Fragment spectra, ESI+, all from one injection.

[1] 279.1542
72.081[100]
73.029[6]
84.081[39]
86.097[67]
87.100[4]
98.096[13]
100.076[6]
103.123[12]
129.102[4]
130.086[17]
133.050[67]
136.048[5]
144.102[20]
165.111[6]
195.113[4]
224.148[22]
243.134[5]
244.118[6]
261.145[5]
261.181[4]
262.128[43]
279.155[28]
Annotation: Ion formula probably C11H23N2O6+. Elutes at 15 s.
Peak assignments: m/z 72.081 C4H10N+; m/z 73.029 C3H5O2+; m/z 84.081 C5H10N+; m/z 86.097 C5H12N+; m/z 98.096 C6H12N+; m/z 100.076 C5H10NO+; m/z 103.123 C5H15N2+; m/z 129.102 C6H13N2O+; m/z 130.086 C6H12NO2+; m/z 133.050 C5H9O4+; m/z 144.102 C7H14NO2+; m/z 195.113 C10H15N2O2+ (loss of CH8O4); m/z 243.134 C11H19N2O4+ (loss of 2 H2O); m/z 244.118 C11H18NO5+ (loss of H2O + NH3); m/z 261.145 C11H21N2O5+ (loss of H2O); m/z 262.128 C11H20NO6+ (loss of NH3); m/z 279.155 precursor

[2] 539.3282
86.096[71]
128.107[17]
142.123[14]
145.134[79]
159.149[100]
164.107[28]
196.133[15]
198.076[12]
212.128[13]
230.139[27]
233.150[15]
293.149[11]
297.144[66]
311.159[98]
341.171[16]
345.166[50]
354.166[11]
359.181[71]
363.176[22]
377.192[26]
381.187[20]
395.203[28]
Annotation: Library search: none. No confident formula. Low-mass fragments fit 164.107 C10H14NO+, 159.149 C8H19N2O+, 145.134 C7H17N2O+, 142.123 C8H16NO+, 86.096 C5H12N+. Often a marker: 86.096 (leucine or isoleucine immonium); isomers are possible. Elutes at 21 s.

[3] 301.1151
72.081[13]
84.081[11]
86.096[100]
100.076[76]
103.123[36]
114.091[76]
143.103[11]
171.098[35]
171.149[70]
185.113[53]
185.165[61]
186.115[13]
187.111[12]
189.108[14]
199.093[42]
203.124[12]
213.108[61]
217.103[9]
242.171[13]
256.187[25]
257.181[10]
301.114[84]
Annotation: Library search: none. No confident formula. Low-mass fragments fit 103.123 C5H15N2+, 86.096 C5H12N+, 84.081 C5H10N+, 72.081 C4H10N+. Often a marker: 86.096 (leucine or isoleucine immonium); isomers are possible. Elutes at 18 s.

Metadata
Organism: Homo sapiens
Instrument: Q Exactive
Study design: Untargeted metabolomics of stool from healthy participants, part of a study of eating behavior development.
Extract: ethanol-water (9:1)
Material: stool
Method: C18 RP-UHPLC, Q Exactive, positive mode
Clinical group: healthy
Dataset: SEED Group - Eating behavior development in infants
Tags: Metabolomics
Repository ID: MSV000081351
